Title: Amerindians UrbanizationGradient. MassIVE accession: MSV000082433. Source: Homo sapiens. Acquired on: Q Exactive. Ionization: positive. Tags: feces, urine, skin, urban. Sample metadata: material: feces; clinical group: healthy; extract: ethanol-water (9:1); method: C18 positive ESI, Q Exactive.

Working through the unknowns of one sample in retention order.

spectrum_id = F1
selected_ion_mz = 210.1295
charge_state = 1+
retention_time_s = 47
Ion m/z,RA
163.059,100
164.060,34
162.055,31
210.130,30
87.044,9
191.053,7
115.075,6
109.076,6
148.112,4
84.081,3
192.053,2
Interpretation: Not annotated.

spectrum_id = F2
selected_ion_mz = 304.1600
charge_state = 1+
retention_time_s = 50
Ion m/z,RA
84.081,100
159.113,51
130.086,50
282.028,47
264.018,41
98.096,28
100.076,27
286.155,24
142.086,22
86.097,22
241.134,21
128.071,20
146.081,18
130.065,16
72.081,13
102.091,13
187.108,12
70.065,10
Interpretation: Low-mass fragments fit 98.096 C6H12N+, 86.097 C5H12N+, 84.081 C5H10N+, 72.081 C4H10N+, 70.065 C4H8N+. Possible markers: 86.097 (leucine or isoleucine immonium), 84.081 (lysine or pipecolate immonium).

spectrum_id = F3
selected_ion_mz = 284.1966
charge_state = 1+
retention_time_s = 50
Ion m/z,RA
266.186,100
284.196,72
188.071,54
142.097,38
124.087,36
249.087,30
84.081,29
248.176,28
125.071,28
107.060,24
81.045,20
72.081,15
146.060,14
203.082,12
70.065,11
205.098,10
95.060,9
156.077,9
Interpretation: Ion C14H26N3O3+, likely [M+H]+ of C14H25N3O3; structure open. This scan alone may not settle the call.
Possible structures for C14H25N3O3 [M+H]+ (probability): O=C(CCCCCCCO)NC(CO)Cc1cnc[nH]1 (in silico), p=6%; CCC(O)CCCCC(=O)NC(CO)Cc1cnc[nH]1 (in silico), p=5%; something else, p=89%
Peak formulas, by exact mass: 70.065 = C4H8N+; 72.081 = C4H10N+; 81.045 = C4H5N2+; 84.081 = C5H10N+; 95.060 = C5H7N2+; 107.060 = C6H7N2+; 124.087 = C6H10N3+; 125.071 = C6H9N2O+; 142.097 = C6H12N3O+; 146.060 = C9H8NO+; 156.077 = C6H10N3O2+; 248.176 = C14H22N3O+ (loss of 2 H2O); 266.186 = C14H24N3O2+ (loss of H2O); 284.196 = precursor

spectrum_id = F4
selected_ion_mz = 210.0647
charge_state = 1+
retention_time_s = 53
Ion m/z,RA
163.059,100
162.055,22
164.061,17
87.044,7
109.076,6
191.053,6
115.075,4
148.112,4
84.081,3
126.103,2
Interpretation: Low-mass fragments fit 87.044 C4H7O2+.

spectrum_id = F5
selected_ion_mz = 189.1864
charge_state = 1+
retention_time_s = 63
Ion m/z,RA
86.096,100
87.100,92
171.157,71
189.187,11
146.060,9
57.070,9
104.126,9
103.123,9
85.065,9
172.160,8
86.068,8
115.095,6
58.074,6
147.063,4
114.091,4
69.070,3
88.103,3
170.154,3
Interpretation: Low-mass fragments fit 57.070 C4H9+.

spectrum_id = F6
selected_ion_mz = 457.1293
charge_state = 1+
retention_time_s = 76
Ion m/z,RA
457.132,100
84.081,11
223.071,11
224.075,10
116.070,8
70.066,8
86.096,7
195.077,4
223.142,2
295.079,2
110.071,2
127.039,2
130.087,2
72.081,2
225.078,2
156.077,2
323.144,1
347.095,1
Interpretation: Precursor loses C6H10O5 to 295.079. Low-mass fragments fit 116.070 C5H10NO2+, 86.096 C5H12N+, 84.081 C5H10N+, 72.081 C4H10N+, 70.066 C4H8N+. Possible markers: 86.096 (leucine or isoleucine immonium), 84.081 (lysine or pipecolate immonium), 70.066 (proline immonium).

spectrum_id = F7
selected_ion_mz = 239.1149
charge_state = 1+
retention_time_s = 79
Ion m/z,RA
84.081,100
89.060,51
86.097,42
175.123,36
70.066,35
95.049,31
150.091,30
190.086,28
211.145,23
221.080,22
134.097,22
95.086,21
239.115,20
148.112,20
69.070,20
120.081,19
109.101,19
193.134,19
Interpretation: Low-mass fragments fit 148.112 C10H14N+, 134.097 C9H12N+, 120.081 C8H10N+, 109.101 C8H13+, 95.086 C7H11+, 89.060 C4H9O2+, 86.097 C5H12N+, 84.081 C5H10N+, 70.066 C4H8N+, 69.070 C5H9+. Possible markers: 120.081 (phenylalanine immonium), 89.060 (polyethylene glycol unit), 86.097 (leucine or isoleucine immonium).

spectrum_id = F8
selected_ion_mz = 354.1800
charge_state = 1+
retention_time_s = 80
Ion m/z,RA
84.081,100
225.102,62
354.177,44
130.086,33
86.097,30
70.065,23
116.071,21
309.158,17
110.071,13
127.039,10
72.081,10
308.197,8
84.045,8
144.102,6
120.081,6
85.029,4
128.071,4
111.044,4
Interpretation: Candidate ion formulas, none certain: C20H24N3O3+ (score 0.22, explains 96%). Precursor loses CH3NO to 309.158. Low-mass fragments fit 120.081 C8H10N+, 116.071 C5H10NO2+, 86.097 C5H12N+, 84.081 C5H10N+, 84.045 C4H6NO+, 72.081 C4H10N+, 70.065 C4H8N+. Possible markers: 86.097 (leucine or isoleucine immonium), 84.081 (lysine or pipecolate immonium), 70.065 (proline immonium).
